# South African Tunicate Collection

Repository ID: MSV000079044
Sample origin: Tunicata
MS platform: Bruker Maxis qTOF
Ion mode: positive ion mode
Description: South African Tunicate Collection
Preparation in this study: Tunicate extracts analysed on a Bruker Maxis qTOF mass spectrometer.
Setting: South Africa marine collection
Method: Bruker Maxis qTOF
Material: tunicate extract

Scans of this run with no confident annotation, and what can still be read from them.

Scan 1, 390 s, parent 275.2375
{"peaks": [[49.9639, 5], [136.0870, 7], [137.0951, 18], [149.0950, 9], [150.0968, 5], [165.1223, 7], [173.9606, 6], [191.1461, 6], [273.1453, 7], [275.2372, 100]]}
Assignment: Tentative composition C19H31O+.

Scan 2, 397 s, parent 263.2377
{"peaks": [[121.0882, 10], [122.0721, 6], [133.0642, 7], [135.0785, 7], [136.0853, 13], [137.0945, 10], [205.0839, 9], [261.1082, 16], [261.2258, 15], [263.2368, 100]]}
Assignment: Tentative composition C18H31O+. A better scan would help confirm this.

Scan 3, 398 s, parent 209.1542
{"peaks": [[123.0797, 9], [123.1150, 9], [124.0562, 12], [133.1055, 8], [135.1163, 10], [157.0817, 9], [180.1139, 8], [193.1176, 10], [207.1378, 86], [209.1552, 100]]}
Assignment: Likely formula C13H20O2 ([M+H]+, ion C13H21O2+).

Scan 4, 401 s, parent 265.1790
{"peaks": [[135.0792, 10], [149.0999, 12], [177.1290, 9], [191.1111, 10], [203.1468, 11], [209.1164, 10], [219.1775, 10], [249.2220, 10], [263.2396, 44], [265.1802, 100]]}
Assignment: Tentative composition C16H25O3+. A better scan would help confirm this.

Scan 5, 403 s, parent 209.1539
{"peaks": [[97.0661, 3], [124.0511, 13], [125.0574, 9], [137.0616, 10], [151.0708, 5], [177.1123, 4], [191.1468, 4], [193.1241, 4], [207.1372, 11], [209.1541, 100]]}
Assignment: Likely formula C13H20O2 ([M+H]+, ion C13H21O2+).

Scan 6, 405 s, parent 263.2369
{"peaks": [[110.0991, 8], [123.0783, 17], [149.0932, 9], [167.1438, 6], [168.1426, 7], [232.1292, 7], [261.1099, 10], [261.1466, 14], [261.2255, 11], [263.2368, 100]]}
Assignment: Tentative composition C18H31O+. A better scan would help confirm this.

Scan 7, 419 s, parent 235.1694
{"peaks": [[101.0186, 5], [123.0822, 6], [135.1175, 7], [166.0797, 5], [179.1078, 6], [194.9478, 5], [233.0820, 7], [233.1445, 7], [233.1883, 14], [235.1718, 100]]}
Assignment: Likely formula C15H22O2 ([M+H]+, ion C15H23O2+).

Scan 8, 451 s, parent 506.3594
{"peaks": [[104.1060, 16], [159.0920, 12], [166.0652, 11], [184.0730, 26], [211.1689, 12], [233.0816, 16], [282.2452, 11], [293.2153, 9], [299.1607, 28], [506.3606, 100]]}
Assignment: Likely formula C26H52NO6P ([M+H]+, ion C26H53NO6P+).

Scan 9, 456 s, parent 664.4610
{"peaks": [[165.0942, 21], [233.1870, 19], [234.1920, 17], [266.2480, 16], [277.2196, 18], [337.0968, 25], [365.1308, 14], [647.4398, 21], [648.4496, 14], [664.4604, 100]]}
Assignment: Tentative composition C34H66NO11+.

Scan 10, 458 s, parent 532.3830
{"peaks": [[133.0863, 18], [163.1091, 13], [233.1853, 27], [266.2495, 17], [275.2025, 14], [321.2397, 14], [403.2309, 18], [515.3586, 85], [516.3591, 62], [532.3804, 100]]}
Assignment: The ion is C28H54NO8+. A better scan would help confirm this.

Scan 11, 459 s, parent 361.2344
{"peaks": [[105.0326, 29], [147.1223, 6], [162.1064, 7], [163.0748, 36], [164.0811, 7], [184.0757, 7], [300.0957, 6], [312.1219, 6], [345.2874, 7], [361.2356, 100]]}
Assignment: Tentative composition C20H34NaO4+. A better scan would help confirm this.

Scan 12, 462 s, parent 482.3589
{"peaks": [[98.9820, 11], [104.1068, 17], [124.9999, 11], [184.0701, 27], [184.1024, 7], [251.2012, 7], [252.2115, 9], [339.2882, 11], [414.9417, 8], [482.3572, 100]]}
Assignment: The ion is C24H53NO6P+. A better scan would help confirm this.

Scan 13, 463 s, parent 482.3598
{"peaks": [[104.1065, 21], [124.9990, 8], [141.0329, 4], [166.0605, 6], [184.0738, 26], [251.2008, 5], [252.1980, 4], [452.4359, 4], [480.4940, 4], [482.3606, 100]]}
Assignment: Likely the lipid LPC O-16:0 (C24H52NO6P, [M+H]+). A better scan would help confirm this.
Peaks:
  m/z 482.3606 precursor
  m/z 252.1980 C15H26NO2+
  m/z 251.2008 C16H27O2+
  m/z 184.0738 C5H15NO4P+
  m/z 124.9990 C2H6O4P+
  m/z 104.1065 C5H14NO+

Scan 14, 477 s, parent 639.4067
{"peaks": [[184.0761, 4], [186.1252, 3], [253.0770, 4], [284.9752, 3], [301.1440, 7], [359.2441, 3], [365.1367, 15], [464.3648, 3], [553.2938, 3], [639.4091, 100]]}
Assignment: Tentative composition C33H60NaO10+. Another ion of the same compound would help confirm this.

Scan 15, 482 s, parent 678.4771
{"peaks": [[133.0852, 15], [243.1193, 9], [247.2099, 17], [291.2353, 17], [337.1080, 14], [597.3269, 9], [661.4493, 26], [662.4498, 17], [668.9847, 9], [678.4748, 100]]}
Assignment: Tentative composition C35H68NO11+.
Peaks:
  m/z 678.4748 precursor
  m/z 662.4498 C34H64NO11+ loss of CH4
  m/z 661.4493 C35H65O11+ loss of NH3
  m/z 243.1193 C19H15+
  m/z 133.0852 C6H13O3+

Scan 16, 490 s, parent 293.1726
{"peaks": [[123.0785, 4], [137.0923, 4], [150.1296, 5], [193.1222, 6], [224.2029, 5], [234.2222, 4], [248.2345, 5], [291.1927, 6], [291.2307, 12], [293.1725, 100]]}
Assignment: No annotation.

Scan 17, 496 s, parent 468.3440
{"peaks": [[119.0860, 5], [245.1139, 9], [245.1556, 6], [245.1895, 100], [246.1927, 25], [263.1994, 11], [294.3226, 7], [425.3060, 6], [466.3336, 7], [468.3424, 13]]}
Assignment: Tentative composition C30H46NO3+. A better scan would help confirm this.
Peaks:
  m/z 425.3060 C28H41O3+ loss of C2H5N
  m/z 263.1994 C17H27O2+
  m/z 245.1895 C17H25O+
  m/z 245.1556 C16H21O2+
  m/z 119.0860 C9H11+

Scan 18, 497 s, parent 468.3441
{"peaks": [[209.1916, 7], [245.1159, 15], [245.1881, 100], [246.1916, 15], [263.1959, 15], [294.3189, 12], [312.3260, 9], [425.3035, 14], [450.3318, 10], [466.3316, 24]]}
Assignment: Tentative composition C30H46NO3+. A better scan would help confirm this.

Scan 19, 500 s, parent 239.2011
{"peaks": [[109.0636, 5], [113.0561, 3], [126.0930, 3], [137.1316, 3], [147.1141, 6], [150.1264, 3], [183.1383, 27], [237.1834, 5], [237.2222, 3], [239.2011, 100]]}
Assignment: The ion is C15H27O2+.

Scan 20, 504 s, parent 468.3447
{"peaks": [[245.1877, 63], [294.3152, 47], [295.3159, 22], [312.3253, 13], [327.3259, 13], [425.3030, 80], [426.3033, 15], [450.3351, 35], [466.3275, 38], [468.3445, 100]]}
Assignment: Tentative composition C30H46NO3+. A better scan would help confirm this.

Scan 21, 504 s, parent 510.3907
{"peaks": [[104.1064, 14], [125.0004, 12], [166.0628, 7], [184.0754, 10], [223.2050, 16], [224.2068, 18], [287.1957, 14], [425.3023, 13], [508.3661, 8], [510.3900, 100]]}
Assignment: Tentative composition C26H57NO6P+.

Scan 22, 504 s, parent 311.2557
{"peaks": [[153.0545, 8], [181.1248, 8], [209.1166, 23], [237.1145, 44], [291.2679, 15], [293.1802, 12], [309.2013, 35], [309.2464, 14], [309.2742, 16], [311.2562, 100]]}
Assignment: Not annotated.

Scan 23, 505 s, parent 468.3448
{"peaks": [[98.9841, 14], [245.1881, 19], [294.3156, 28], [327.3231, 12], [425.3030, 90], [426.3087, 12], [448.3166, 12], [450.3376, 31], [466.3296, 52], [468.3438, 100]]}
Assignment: Tentative composition C30H46NO3+. A better scan would help confirm this.
Peaks:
  m/z 468.3438 precursor
  m/z 450.3376 C30H44NO2+ loss of H2O
  m/z 425.3030 C28H41O3+ loss of C2H5N
  m/z 294.3156 C20H40N+

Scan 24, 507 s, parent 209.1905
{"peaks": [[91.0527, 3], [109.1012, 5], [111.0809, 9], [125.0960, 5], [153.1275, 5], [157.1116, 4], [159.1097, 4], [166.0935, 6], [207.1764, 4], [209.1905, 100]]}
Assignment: Tentative composition C14H25O+.

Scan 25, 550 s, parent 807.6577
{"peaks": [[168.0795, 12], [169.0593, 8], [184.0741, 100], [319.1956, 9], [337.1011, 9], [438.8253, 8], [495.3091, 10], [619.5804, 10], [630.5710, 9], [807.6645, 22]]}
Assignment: The ion is C44H92N2O8P+. Likely class: Glycerophospholipids.
Peaks:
  m/z 807.6645 precursor
  m/z 619.5804 C37H80O4P+
  m/z 495.3091 C24H48O8P+
  m/z 184.0741 C5H15NO4P+
  m/z 168.0795 C5H15NO3P+

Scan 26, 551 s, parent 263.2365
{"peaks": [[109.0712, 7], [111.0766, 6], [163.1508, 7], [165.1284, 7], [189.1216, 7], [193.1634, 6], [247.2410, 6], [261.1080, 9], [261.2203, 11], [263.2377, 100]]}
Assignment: The ion is C18H31O+.

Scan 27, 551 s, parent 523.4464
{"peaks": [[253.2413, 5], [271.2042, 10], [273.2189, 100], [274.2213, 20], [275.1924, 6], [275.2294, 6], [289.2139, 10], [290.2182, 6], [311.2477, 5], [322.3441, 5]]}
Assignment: Candidate ion formulas, none certain: C31H59N2O4+ (65% of fragment height).

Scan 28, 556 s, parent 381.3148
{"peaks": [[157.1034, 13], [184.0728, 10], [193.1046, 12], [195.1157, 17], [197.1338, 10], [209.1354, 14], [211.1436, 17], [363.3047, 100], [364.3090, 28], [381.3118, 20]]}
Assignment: Tentative composition C27H41O+.
Possible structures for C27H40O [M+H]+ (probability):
  0.14 CC(=CCCC(C)C1CCC2C3=CC=C4CCCCC4(C)C3=CCC21C)CO
  0.09 CC(C)CC=CC(C)C1CCC2C3=CC=C4CC(O)CCC4(C)C3=CCC21C
  0.08 CC(CO)CC=CC(C)C1CCC2C3=CC=C4CCCCC4(C)C3=CCC21C
  0.06 CCC(C)C=CC(C)C1CCC2C3=CC=C4CC(O)CCC4(C)C3=CCC21C
  0.63 other
Peaks:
  m/z 381.3118 precursor
  m/z 363.3047 C27H39+ loss of H2O
  m/z 197.1338 C15H17+
  m/z 195.1157 C15H15+

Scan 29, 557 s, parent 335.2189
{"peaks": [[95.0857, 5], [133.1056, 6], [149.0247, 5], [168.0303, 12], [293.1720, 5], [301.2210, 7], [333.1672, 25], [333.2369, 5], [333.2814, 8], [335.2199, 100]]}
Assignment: Tentative composition C18H32NaO4+. Another ion of the same compound would help confirm this.

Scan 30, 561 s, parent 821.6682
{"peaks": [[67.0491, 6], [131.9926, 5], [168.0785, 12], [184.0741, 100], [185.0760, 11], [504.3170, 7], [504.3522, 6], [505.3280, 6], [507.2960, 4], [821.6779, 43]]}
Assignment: Tentative composition C45H94N2O8P+.
Peaks:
  m/z 821.6779 precursor
  m/z 184.0741 C5H15NO4P+
  m/z 168.0785 C5H15NO3P+
  m/z 131.9926 C3H2NO5+

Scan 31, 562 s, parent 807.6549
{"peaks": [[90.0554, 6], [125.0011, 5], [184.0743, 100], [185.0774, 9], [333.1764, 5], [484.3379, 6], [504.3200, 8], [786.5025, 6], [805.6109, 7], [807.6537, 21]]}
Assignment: Tentative composition C44H92N2O8P+.
Peaks:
  m/z 807.6537 precursor
  m/z 484.3379 C23H51NO7P+
  m/z 184.0743 C5H15NO4P+
  m/z 125.0011 C2H6O4P+
  m/z 90.0554 C3H8NO2+

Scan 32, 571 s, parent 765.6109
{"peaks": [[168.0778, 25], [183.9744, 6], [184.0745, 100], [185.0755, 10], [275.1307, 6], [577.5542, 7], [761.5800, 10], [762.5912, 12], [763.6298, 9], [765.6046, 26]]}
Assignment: Tentative composition C41H86N2O8P+.
Peaks:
  m/z 765.6046 precursor
  m/z 577.5542 C38H73O3+
  m/z 184.0745 C5H15NO4P+
  m/z 168.0778 C5H15NO3P+

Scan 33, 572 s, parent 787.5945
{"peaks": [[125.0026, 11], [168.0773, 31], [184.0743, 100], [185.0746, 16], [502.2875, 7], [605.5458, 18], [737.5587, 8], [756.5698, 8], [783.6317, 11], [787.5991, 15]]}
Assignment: Tentative composition C41H85N2NaO8P+. Another ion of the same compound would help confirm this.
Peaks:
  m/z 787.5991 precursor
  m/z 502.2875 C23H46NNaO7P+

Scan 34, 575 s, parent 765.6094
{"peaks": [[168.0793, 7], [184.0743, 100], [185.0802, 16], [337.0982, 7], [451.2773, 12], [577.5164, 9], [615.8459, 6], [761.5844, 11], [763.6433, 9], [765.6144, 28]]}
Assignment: Tentatively the lipid PC 33:0 (C41H82NO8P, [M+NH4]+).
Peaks:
  m/z 765.6144 precursor
  m/z 184.0743 C5H15NO4P+
  m/z 168.0793 C5H15NO3P+
